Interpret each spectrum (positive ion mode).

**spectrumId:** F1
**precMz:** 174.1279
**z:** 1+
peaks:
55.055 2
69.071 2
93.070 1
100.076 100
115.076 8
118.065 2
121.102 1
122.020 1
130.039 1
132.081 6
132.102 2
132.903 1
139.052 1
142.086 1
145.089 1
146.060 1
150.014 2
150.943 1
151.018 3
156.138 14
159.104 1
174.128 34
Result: Ion formula probably C12H16N+. This scan alone may not settle the call. Some main peaks are unassigned, so the spectrum may be mixed. RT 197 s.

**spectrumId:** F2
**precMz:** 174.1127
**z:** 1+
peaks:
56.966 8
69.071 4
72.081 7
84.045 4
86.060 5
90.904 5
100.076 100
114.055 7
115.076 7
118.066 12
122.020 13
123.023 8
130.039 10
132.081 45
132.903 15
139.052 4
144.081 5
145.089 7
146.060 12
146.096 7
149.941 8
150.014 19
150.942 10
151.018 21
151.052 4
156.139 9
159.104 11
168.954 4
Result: C8H16NO3+; most likely C8H15NO3 as [M+H]+. No structure assigned. RT 200 s.

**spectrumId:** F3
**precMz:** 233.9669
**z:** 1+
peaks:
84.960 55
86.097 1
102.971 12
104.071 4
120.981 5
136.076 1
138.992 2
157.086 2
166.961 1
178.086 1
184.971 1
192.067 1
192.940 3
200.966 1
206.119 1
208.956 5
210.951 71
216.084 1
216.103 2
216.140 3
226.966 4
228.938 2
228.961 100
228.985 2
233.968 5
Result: Reads as inorganic or metal-containing ion. RT 202 s.

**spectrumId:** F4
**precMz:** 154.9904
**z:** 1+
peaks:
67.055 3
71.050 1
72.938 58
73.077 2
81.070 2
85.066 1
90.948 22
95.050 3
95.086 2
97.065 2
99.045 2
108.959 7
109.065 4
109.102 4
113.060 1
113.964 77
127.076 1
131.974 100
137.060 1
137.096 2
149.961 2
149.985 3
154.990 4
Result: Reads as inorganic or metal-containing ion. RT 195 s.

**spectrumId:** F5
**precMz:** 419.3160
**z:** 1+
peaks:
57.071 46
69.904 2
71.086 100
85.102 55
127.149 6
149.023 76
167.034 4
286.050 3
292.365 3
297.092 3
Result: C26H43O4+; most likely C26H42O4 as [M+H]+. No structure assigned. RT 196 s.
Chance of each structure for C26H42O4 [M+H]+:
- Diisononyl phthalate, CC(C)CCCCCCOC(=O)c1ccccc1C(=O)OCCCCCCC(C)C (0.30)
- Bis(3,5,5-trimethylhexyl) phthalate, CC(CCOC(=O)c1ccccc1C(=O)OCCC(C)CC(C)(C)C)CC(C)(C)C (0.05)
- bis(2,4-dimethylheptyl) benzene-1,2-dicarboxylate, CCCC(C)CC(C)COC(=O)c1ccccc1C(=O)OCC(C)CC(C)CCC (0.03)
- other (0.62)
Assigned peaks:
- 149.023 C8H5O3+
- 127.149 C9H19+
- 85.102 C6H13+
- 71.086 C5H11+
- 57.071 C4H9+

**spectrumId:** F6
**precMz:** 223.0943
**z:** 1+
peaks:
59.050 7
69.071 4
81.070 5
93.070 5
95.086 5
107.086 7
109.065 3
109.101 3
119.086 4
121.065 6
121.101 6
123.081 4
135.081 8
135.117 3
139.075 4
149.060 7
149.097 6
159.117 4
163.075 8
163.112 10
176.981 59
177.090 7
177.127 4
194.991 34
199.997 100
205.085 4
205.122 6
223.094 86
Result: C10H16NaO4+; most likely C10H16O4 as [M+Na]+. No structure assigned. Some main peaks are unassigned, so the spectrum may be mixed. RT 201 s.

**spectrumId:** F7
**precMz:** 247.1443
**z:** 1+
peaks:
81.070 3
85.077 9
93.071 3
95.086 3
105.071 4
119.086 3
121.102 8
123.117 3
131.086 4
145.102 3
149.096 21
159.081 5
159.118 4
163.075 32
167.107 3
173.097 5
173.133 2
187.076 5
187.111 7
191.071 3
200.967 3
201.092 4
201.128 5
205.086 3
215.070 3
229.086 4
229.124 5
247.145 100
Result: Ion formula C14H19N2O2+; adduct and structure open. This scan alone may not settle the call. RT 196 s.
Assigned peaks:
- 247.145 C14H19N2O2+ precursor
- 201.092 C13H13O2+ loss of CH6N2
- 187.111 C13H15O+ loss of CH4N2O
- 187.076 C12H11O2+ loss of C2H8N2
- 173.133 C13H17+ loss of CH2N2O2
- 173.097 C12H13O+ loss of C2H6N2O
- 167.107 C10H15O2+ loss of C4H4N2
- 163.075 C10H11O2+ loss of C4H8N2
- 159.118 C12H15+ loss of C2H4N2O2
- 159.081 C11H11O+ loss of C3H8N2O
- 149.096 C10H13O+ loss of C4H6N2O
- 145.102 C11H13+
- 131.086 C10H11+
- 123.117 C9H15+
- 121.102 C9H13+
- 119.086 C9H11+
- 105.071 C8H9+
- 95.086 C7H11+
- 93.071 C7H9+
- 85.077 C4H9N2+
- 81.070 C6H9+

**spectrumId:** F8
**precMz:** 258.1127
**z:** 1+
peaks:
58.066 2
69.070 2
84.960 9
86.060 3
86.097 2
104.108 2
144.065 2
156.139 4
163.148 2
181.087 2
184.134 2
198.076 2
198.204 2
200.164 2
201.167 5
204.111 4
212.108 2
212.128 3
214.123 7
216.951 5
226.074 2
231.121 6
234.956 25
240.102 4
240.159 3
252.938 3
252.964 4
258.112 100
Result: Ion formula probably C15H16NO3+. RT 199 s.

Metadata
Source given for the study: environmental samples
Preparation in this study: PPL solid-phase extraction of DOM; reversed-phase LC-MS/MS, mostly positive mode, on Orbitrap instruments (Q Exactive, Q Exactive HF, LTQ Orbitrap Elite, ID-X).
Extract: PPL solid-phase extraction
Method: laboratory 7
Material: algae extract
Project: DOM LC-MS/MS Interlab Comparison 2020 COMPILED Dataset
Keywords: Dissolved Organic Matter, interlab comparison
